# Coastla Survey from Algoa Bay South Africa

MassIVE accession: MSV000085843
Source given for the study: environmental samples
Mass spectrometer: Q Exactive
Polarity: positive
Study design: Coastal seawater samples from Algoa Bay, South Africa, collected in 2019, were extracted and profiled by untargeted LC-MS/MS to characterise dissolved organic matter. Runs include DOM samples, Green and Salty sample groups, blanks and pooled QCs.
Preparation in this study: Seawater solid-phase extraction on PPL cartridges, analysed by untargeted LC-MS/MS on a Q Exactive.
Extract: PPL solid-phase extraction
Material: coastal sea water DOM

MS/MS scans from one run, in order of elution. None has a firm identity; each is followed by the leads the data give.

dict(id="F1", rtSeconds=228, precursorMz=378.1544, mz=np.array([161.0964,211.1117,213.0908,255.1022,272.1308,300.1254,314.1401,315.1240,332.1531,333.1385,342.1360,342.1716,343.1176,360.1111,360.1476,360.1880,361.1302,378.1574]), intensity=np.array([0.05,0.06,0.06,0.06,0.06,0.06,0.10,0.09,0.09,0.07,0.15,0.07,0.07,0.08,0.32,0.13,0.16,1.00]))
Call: C19H24NO7+; most likely C19H23NO7 as [M+H]+. No structure assigned.

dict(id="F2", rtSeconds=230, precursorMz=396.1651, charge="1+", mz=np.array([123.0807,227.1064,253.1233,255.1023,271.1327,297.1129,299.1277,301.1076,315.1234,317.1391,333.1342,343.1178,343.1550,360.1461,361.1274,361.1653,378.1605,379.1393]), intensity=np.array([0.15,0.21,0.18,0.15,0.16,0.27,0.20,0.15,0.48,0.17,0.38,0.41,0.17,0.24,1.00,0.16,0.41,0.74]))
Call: Mass differences fit NH3 to 379.1393, 2 H2O to 360.1461. By mass alone: 123.0807 C8H11O+.

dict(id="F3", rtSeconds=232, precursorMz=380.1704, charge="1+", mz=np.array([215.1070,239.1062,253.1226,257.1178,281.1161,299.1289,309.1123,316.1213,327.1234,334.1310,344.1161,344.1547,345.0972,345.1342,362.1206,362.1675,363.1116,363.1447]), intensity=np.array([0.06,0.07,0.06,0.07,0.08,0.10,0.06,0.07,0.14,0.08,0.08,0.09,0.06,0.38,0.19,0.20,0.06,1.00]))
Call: Mass differences fit NH3 to 363.1447, H2O + NH3 to 345.1342. Candidate ion formulas, none certain: C19H26NO7+ (score 0.79, explains 52%). Assuming C19H26NO7+: assigned ions: 363.1447 C19H23O7+, 345.1342 C19H21O6+, 327.1234 C19H19O5+, 309.1123 C19H17O4+, 299.1289 C18H19O4+, 257.1178 C16H17O3+, 253.1226 C17H17O2+, 239.1062 C16H15O2+, 215.1070 C14H15O2+.

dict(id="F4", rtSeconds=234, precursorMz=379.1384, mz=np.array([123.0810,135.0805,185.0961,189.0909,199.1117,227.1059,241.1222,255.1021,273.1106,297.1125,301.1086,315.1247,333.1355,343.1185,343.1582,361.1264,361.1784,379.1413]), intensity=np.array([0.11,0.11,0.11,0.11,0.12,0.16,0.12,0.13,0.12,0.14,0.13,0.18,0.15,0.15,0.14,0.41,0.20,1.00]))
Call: C19H23O8+; most likely C19H22O8 as [M+H]+. No structure assigned. This scan alone may not settle the call.
Assigned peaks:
  379.1413 C19H23O8+ (precursor)
  343.1185 C19H19O6+ (2 H2O lost)
  301.1086 C17H17O5+ (C2H6O3 lost)
  297.1125 C18H17O4+ (CH6O4 lost)
  255.1021 C16H15O3+
  241.1222 C16H17O2+
  199.1117 C14H15O+
  189.0909 C12H13O2+
  185.0961 C13H13O+
  123.0810 C8H11O+

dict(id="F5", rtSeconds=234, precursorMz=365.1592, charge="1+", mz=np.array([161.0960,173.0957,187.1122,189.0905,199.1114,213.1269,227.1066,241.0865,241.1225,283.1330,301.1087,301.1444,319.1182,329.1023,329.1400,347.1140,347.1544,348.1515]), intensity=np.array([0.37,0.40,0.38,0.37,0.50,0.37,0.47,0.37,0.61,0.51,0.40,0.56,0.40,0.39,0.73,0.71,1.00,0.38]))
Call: Mass differences fit 2 H2O to 329.1400, C2H6O to 319.1182, CH2O2 + H2O to 301.1444. By mass alone: 161.0960 C11H13O+.

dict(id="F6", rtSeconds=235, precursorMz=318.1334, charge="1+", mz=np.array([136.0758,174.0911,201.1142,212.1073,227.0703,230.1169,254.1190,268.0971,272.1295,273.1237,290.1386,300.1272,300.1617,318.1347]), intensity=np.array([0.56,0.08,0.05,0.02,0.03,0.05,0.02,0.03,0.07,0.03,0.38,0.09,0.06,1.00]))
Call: C17H20NO5+; most likely C17H19NO5 as [M+H]+. No structure assigned.
Assigned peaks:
  318.1347 C17H20NO5+ (precursor)
  290.1386 C16H20NO4+ (CO lost)
  272.1295 C16H18NO3+ (CH2O2 lost)
  268.0971 C16H14NO3+ (CH6O2 lost)
  254.1190 C16H16NO2+ (CH2O2 + H2O lost)
  227.0703 C14H11O3+ (C3H9NO2 lost)
  212.1073 C14H14NO+
  174.0911 C11H12NO+
  136.0758 C8H10NO+

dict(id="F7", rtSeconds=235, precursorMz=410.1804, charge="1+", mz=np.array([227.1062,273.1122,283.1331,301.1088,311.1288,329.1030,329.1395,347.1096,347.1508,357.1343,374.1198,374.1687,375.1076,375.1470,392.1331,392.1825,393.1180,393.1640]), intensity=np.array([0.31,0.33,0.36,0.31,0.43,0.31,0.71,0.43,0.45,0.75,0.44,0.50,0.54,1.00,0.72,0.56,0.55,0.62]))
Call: No annotation.

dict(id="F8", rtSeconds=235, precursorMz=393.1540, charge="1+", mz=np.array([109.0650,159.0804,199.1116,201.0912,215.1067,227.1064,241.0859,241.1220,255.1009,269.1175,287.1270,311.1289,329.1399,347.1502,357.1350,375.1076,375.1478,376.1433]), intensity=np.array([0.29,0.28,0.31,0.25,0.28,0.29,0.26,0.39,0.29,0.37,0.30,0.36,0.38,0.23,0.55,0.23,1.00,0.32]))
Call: Mass differences fit 2 H2O to 357.1350, CH2O2 to 347.1502, CH2O2 + H2O to 329.1399. By mass alone: 109.0650 C7H9O+.

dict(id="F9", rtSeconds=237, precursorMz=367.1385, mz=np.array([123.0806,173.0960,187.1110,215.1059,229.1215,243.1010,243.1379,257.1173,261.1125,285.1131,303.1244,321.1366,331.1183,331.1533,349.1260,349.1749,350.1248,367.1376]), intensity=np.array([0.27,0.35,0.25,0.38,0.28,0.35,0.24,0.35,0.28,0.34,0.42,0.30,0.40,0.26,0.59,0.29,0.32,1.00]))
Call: The ion is C18H23O8+.
Assigned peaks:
  367.1376 C18H23O8+ (precursor)
  331.1183 C18H19O6+ (2 H2O lost)
  285.1131 C17H17O4+ (CH6O4 lost)
  261.1125 C15H17O4+
  257.1173 C16H17O3+
  243.1379 C16H19O2+
  243.1010 C15H15O3+
  173.0960 C12H13O+
  123.0806 C8H11O+

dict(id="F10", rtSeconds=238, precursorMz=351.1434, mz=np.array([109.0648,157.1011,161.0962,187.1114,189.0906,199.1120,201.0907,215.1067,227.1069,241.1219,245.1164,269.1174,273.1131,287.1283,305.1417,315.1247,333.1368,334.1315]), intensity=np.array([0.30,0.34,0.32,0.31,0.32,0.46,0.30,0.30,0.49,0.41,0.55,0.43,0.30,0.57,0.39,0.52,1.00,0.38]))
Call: Mass differences fit CH2O2 + H2O to 287.1283, C6H10O5 to 189.0906. By mass alone: 157.1011 C12H13+, 109.0648 C7H9O+.

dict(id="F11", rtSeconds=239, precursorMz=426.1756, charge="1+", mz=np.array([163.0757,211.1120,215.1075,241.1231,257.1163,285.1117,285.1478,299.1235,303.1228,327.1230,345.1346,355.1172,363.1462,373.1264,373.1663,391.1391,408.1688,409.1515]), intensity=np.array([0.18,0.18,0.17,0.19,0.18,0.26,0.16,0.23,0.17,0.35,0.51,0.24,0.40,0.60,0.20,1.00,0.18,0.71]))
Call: Best ion formula, uncertain: C20H28NO9+. This ion alone may not settle the call.
Assigned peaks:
  409.1515 C20H25O9+ (NH3 lost)
  391.1391 C20H23O8+ (H2O + NH3 lost)
  355.1172 C20H19O6+ (H9NO3 lost)
  345.1346 C19H21O6+ (CH7NO3 lost)
  327.1230 C19H19O5+ (CH9NO4 lost)
  303.1228 C17H19O5+
  285.1117 C17H17O4+
  241.1231 C16H17O2+
  215.1075 C14H15O2+
  211.1120 C15H15O+
  163.0757 C10H11O2+

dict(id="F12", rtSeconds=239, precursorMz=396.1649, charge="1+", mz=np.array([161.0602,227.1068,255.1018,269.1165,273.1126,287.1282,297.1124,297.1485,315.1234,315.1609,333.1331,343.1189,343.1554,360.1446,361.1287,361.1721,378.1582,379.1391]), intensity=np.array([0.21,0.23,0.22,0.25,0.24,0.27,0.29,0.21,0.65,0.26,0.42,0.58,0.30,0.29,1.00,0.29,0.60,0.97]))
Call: Mass differences fit NH3 to 379.1391, H2O + NH3 to 361.1287, 2 H2O to 360.1446. Candidate ion formulas, none certain: C19H26NO8+ (score 0.90, explains 72%). Assuming C19H26NO8+: peaks explained: 379.1391 C19H23O8+, 361.1287 C19H21O7+, 360.1446 C19H22NO6+, 343.1189 C19H19O6+, 333.1331 C18H21O6+, 315.1234 C18H19O5+, 297.1124 C18H17O4+, 287.1282 C17H19O4+, 273.1126 C16H17O4+, 255.1018 C16H15O3+, 227.1068 C15H15O2+, 161.0602 C10H9O2+.

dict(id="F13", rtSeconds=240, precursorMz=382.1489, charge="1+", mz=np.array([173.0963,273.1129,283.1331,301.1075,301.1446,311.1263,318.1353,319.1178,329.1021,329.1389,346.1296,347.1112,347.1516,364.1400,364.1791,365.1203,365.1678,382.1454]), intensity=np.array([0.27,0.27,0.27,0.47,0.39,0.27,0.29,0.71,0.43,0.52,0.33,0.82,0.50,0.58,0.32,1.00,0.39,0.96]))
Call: Mass differences fit H2O to 364.1400, 2 H2O to 346.1296.

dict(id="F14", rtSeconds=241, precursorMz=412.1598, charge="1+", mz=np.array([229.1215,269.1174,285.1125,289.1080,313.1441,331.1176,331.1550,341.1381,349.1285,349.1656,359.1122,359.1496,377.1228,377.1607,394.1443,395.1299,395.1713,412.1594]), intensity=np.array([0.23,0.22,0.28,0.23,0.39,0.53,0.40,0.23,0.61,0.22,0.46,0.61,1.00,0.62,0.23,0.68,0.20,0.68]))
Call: C19H26NO9+; most likely C19H22O9 as [M+NH4]+. No structure assigned.
Assigned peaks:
  412.1594 C19H26NO9+ (precursor)
  377.1228 C19H21O8+ (H2O + NH3 lost)
  359.1122 C19H19O7+ (2 H2O + NH3 lost)
  349.1285 C18H21O7+ (CH5NO2 lost)
  331.1176 C18H19O6+ (CH7NO3 lost)
  289.1080 C16H17O5+
  285.1125 C17H17O4+
  269.1174 C17H17O3+

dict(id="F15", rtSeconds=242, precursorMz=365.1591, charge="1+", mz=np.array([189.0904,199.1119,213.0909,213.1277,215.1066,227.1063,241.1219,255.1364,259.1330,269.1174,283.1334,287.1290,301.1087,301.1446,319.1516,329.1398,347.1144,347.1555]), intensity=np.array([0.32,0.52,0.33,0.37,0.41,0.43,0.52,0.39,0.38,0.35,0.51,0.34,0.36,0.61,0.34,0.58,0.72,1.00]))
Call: C19H25O7+; most likely C19H24O7 as [M+H]+. No structure assigned.
Assigned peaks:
  329.1398 C19H21O5+ (2 H2O lost)
  301.1446 C18H21O4+ (CH2O2 + H2O lost)
  287.1290 C17H19O4+ (C2H6O3 lost)
  283.1334 C18H19O3+ (CH6O4 lost)
  269.1174 C17H17O3+ (C2H8O4 lost)
  259.1330 C16H19O3+
  241.1219 C16H17O2+
  227.1063 C15H15O2+
  215.1066 C14H15O2+
  213.1277 C15H17O+
  213.0909 C14H13O2+
  199.1119 C14H15O+
  189.0904 C12H13O2+

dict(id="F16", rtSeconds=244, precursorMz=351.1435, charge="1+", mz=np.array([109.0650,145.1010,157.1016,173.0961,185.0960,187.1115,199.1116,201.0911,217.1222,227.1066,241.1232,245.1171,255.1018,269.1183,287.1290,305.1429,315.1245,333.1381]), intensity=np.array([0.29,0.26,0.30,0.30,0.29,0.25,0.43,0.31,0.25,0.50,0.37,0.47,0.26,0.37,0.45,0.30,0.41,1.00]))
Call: Mass differences fit 2 H2O to 315.1245, CH2O2 + H2O to 287.1290. By mass alone: 157.1016 C12H13+, 145.1010 C11H13+, 109.0650 C7H9O+.

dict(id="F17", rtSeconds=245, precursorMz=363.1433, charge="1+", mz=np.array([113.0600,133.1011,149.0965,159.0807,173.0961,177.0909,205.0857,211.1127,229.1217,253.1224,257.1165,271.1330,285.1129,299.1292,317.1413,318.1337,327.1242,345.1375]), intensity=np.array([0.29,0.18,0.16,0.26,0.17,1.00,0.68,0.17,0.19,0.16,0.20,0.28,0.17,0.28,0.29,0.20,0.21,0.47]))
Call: Mass differences fit 2 H2O to 327.1242, CH2O2 + H2O to 299.1292. By mass alone: 149.0965 C10H13O+, 133.1011 C10H13+, 113.0600 C6H9O2+.

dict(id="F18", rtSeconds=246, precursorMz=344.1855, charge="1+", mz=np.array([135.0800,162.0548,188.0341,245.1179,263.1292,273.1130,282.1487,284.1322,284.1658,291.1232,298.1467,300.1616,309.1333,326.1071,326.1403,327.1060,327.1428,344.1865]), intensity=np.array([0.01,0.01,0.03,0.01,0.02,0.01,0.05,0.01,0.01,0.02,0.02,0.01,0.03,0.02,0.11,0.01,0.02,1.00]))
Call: Best ion formula, uncertain: C20H26NO4+. This scan alone may not settle the call.

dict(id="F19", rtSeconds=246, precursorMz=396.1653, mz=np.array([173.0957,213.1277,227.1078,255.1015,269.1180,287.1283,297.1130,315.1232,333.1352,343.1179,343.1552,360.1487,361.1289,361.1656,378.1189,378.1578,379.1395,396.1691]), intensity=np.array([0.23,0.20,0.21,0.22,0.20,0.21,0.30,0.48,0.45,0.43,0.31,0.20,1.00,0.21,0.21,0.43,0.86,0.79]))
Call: Mass differences fit NH3 to 379.1395, H2O + NH3 to 361.1289. Candidate ion formulas, none certain: C19H26NO8+ (score 0.78, explains 63%). Assuming C19H26NO8+: assigned ions: 379.1395 C19H23O8+, 361.1289 C19H21O7+, 343.1179 C19H19O6+, 315.1232 C18H19O5+, 297.1130 C18H17O4+, 287.1283 C17H19O4+, 269.1180 C17H17O3+, 255.1015 C16H15O3+, 227.1078 C15H15O2+, 213.1277 C15H17O+, 173.0957 C12H13O+.

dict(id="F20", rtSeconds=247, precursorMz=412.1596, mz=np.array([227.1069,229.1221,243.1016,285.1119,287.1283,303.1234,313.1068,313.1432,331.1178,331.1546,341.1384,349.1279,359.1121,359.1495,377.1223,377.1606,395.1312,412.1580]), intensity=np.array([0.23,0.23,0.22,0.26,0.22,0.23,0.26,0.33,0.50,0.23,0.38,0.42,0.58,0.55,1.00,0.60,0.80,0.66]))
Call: No confident match or formula.

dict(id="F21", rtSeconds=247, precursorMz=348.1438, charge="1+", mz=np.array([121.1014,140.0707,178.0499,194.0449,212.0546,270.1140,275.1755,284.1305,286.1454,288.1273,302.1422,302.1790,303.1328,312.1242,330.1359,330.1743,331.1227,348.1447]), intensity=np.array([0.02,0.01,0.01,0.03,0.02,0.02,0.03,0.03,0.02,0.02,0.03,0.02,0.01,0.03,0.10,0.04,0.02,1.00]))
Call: The ion is C18H22NO6+.

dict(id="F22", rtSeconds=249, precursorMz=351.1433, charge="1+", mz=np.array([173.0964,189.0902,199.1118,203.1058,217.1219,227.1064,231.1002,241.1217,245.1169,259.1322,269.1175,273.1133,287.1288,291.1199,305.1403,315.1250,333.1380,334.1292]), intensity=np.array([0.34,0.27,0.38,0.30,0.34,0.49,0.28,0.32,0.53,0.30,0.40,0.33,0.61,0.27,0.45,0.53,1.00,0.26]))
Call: Mass differences fit CH2O2 + H2O to 287.1288, C6H10O5 to 189.0902.

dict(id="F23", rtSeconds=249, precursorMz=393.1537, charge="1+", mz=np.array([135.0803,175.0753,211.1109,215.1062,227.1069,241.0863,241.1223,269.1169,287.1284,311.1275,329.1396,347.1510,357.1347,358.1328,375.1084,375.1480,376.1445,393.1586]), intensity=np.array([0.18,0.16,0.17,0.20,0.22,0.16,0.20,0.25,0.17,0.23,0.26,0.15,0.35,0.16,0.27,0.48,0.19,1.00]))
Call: Mass differences fit 2 H2O to 357.1347, CH2O2 + H2O to 329.1396.

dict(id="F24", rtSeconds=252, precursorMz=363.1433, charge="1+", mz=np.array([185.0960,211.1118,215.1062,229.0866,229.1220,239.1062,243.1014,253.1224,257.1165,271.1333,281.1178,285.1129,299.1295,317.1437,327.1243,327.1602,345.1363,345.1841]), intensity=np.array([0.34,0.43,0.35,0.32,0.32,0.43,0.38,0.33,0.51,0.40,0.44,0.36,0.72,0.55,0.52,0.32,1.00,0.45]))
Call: Mass differences fit 2 H2O to 327.1243.

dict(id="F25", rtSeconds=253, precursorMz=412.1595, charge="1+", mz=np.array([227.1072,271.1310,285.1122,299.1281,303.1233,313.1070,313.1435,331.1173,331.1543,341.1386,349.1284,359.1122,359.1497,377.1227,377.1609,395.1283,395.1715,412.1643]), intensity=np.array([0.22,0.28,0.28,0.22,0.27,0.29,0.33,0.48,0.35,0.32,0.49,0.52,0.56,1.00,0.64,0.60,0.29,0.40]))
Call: C19H26NO9+; most likely C19H22O9 as [M+NH4]+. No structure assigned.
Assigned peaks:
  412.1643 C19H26NO9+ (precursor)
  377.1227 C19H21O8+ (H2O + NH3 lost)
  359.1122 C19H19O7+ (2 H2O + NH3 lost)
  349.1284 C18H21O7+ (CH5NO2 lost)
  331.1173 C18H19O6+ (CH7NO3 lost)
  313.1070 C18H17O5+ (CH9NO4 lost)
  303.1233 C17H19O5+
  299.1281 C18H19O4+
  285.1122 C17H17O4+
  227.1072 C15H15O2+
